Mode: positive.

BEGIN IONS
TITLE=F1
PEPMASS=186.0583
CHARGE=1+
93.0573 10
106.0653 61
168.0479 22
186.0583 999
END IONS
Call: Best ion formula, uncertain: C8H12NO2S+. This spectrum alone may not be enough to confirm it. Confidence 0.73. Eluted at 2.9 min. Collision energy 30.
Peaks: 93.0573 = C6H7N+• | 106.0653 = C7H8N+ | 168.0479 = C8H10NOS+ | 186.0583 = precursor

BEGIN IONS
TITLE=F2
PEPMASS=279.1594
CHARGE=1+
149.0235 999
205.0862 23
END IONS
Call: [M+H]+ of C16H22O4; a weak lead is Dibutyl phthalate, CCCCOC(=O)c1ccccc1C(=O)OCCCC or something close to it. Likely class: Benzene and substituted derivatives. Confidence 0.62. Eluted at 2.9 min. Collision energy 30.
Chance of each structure for C16H22O4 [M+H]+: Dibutyl phthalate, CCCCOC(=O)c1ccccc1C(=O)OCCCC, p=48% | Diisobutyl phthalate, CC(C)COC(=O)c1ccccc1C(=O)OCC(C)C, p=7% | Octyl hydrogen phthalate, CCCCCCCCOC(=O)c1ccccc1C(=O)O, p=6% | MEHP, CCCCC(CC)COC(=O)c1ccccc1C(=O)O, p=4% | other, p=35%
Peaks: 149.0235 = C8H5O3+

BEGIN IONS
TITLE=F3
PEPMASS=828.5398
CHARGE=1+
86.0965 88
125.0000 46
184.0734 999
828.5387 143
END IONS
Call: Probably PC 36:5;O3, C44H78NO11P, as [M+H]+. Confidence 0.79. Eluted at 2.9 min. Collision energy 30.
Peaks: 86.0965 = C5H12N+ | 125.0000 = C2H6O4P+ | 184.0734 = C5H15NO4P+ | 828.5387 = precursor

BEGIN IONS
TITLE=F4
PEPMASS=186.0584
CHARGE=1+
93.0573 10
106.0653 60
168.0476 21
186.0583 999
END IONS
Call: Best ion formula, uncertain: C8H12NO2S+. This spectrum alone may not be enough to confirm it. Confidence 0.72. Eluted at 2.9 min. Collision energy 30.
Peaks: 93.0573 = C6H7N+• | 106.0653 = C7H8N+ | 168.0476 = C8H10NOS+ | 186.0583 = precursor

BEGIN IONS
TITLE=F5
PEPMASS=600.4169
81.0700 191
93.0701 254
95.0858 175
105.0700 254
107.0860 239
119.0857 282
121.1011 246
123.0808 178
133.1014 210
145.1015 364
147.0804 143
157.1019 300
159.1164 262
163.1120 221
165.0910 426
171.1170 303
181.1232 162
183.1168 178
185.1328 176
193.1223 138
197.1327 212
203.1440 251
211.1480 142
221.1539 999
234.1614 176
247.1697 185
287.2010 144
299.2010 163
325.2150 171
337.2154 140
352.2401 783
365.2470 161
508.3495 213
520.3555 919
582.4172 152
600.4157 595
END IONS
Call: Low-mass fragments fit 171.1170 C13H15+, 163.1120 C11H15O+, 145.1015 C11H13+, 133.1014 C10H13+, 123.0808 C8H11O+, 121.1011 C9H13+, 119.0857 C9H11+, 107.0860 C8H11+, 105.0700 C8H9+, 95.0858 C7H11+, 93.0701 C7H9+, 81.0700 C6H9+. No confident formula. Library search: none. Eluted at 3.0 min. Collision energy 30.

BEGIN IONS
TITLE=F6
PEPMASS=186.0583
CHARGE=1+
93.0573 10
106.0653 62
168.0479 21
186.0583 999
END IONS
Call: Best ion formula, uncertain: C8H12NO2S+. This spectrum alone may not be enough to confirm it. Confidence 0.72. Eluted at 3.0 min. Collision energy 30.
Peaks: 93.0573 = C6H7N+• | 106.0653 = C7H8N+ | 168.0479 = C8H10NOS+ | 186.0583 = precursor

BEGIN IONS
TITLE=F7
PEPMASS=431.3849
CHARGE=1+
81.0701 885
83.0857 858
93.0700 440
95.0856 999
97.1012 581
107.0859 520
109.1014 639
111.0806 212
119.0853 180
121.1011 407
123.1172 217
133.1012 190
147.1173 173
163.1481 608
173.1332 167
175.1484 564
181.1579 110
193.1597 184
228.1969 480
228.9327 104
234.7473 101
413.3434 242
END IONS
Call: Low-mass fragments fit 173.1332 C13H17+, 163.1481 C12H19+, 147.1173 C11H15+, 133.1012 C10H13+, 123.1172 C9H15+, 121.1011 C9H13+, 119.0853 C9H11+, 111.0806 C7H11O+, 109.1014 C8H13+, 107.0859 C8H11+, 97.1012 C7H13+, 95.0856 C7H11+, 93.0700 C7H9+, 83.0857 C6H11+, 81.0701 C6H9+. No confident formula. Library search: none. Eluted at 3.0 min. Collision energy 30.

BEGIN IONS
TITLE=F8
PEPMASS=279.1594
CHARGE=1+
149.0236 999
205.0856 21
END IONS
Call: [M+H]+ of C16H22O4; a weak lead is Dibutyl phthalate, CCCCOC(=O)c1ccccc1C(=O)OCCCC or something close to it. Likely class: Benzene and substituted derivatives. Confidence 0.61. Eluted at 3.0 min. Collision energy 30.
Chance of each structure for C16H22O4 [M+H]+: Dibutyl phthalate, CCCCOC(=O)c1ccccc1C(=O)OCCCC, p=48% | Diisobutyl phthalate, CC(C)COC(=O)c1ccccc1C(=O)OCC(C)C, p=7% | Octyl hydrogen phthalate, CCCCCCCCOC(=O)c1ccccc1C(=O)O, p=5% | other, p=40%
Peaks: 149.0236 = C8H5O3+

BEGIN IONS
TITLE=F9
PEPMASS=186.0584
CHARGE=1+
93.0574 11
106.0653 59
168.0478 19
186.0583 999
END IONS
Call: Best ion formula, uncertain: C8H12NO2S+. This spectrum alone may not be enough to confirm it. Confidence 0.73. Eluted at 3.0 min. Collision energy 30.
Peaks: 93.0574 = C6H7N+• | 106.0653 = C7H8N+ | 168.0478 = C8H10NOS+ | 186.0583 = precursor

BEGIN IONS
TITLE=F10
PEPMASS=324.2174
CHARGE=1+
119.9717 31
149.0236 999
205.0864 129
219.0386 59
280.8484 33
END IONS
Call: [M+NH4]+ of C18H26O4; a weak lead is Dipentyl phthalate, CCCCCOC(=O)c1ccccc1C(=O)OCCCCC or something close to it. Likely class: Benzene and substituted derivatives. Confidence 0.52. Eluted at 3.0 min. Collision energy 30.
Chance of each structure for C18H26O4 [M+NH4]+: Dipentyl phthalate, CCCCCOC(=O)c1ccccc1C(=O)OCCCCC, p=10% | other, p=90%
Peaks: 149.0236 = C8H5O3+

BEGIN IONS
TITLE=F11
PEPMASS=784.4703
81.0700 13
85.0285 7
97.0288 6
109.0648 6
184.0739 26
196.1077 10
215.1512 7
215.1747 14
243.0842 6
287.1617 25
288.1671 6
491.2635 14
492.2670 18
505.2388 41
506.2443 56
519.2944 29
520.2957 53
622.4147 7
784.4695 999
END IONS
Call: Low-mass fragments fit 109.0648 C7H9O+, 97.0288 C5H5O2+, 85.0285 C4H5O2+, 81.0700 C6H9+. No confident formula. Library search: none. Eluted at 3.1 min. Collision energy 30.

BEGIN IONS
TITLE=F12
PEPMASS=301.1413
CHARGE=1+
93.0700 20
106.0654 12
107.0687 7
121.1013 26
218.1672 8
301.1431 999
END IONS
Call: [M+Na]+ of C16H22O4; a weak lead is Dibutyl phthalate, CCCCOC(=O)c1ccccc1C(=O)OCCCC or something close to it. Likely class: Benzene and substituted derivatives. Another ion of the same compound would help confirm this. Confidence 0.59. Eluted at 3.1 min. Collision energy 30.
Peaks: 93.0700 = C7H9+ | 121.1013 = C9H13+ | 301.1431 = precursor

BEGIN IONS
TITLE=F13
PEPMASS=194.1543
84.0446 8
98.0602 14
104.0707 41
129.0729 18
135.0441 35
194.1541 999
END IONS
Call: The ion is C12H20NO+. Possibly formed in the source. Eluted at 3.1 min. Collision energy 30.

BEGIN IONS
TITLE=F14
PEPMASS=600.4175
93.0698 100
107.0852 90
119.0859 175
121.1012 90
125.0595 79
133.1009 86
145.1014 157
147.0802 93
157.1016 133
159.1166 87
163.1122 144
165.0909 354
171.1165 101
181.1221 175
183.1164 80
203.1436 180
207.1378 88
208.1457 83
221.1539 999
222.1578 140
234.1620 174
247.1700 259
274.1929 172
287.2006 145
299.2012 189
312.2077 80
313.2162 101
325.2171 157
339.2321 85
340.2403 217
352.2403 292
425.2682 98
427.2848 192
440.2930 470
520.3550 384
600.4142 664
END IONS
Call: Low-mass fragments fit 171.1165 C13H15+, 163.1122 C11H15O+, 159.1166 C12H15+, 157.1016 C12H13+, 147.0802 C10H11O+, 145.1014 C11H13+, 133.1009 C10H13+, 125.0595 C7H9O2+, 121.1012 C9H13+, 119.0859 C9H11+, 107.0852 C8H11+, 93.0698 C7H9+. No confident formula. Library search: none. Eluted at 3.1 min. Collision energy 30.

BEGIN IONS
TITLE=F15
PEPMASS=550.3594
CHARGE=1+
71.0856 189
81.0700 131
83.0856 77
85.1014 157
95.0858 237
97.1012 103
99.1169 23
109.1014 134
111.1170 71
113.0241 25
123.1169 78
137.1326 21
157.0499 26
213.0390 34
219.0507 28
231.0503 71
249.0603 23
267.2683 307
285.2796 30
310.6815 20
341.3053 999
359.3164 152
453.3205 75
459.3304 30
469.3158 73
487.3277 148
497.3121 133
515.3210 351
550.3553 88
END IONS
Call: [M+NH4]+ of C27H48O10; a weak lead is CCCCCCCCCCCCCCCCCC(=O)OCC(O)COC(=O)CC(O)(CC(=O)O)C(=O)O or something close to it. Confidence 0.51. Eluted at 3.1 min. Collision energy 30.
Chance of each structure for C27H48O10 [M+NH4]+: CCCCCCCCCCCCCCCCCC(=O)OCC(O)COC(=O)CC(O)(CC(=O)O)C(=O)O, p=28% | CCCCCCCCCCCCCCCCCC(=O)OCC(CO)OC(=O)CC(O)(CC(=O)O)C(=O)O, p=8% | CCCCCCCCCCCCCCCCCC(=O)OC(CO)COC(=O)CC(O)(CC(=O)O)C(=O)O, p=4% | other, p=60%
Peaks: 71.0856 = C5H11+ | 81.0700 = C6H9+ | 83.0856 = C6H11+ | 85.1014 = C6H13+ | 95.0858 = C7H11+ | 97.1012 = C7H13+ | 109.1014 = C8H13+ | 111.1170 = C8H15+ | 123.1169 = C9H15+ | 231.0503 = C9H11O7+ | 267.2683 = C18H35O+ | 341.3053 = C21H41O3+ | 359.3164 = C21H43O4+ | 453.3205 = C26H45O6+ | 469.3158 = C26H45O7+ | 487.3277 = C26H47O8+ | 497.3121 = C27H45O8+ | 515.3210 = C27H47O9+ | 550.3553 = precursor

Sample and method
Species: Arabidopsis thaliana
Instrument: Thermo Q Exactive HF hybrid Orbitrap
Run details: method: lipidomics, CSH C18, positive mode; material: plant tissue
Dataset: Arabidopsis Nit1 knockout metabolomics
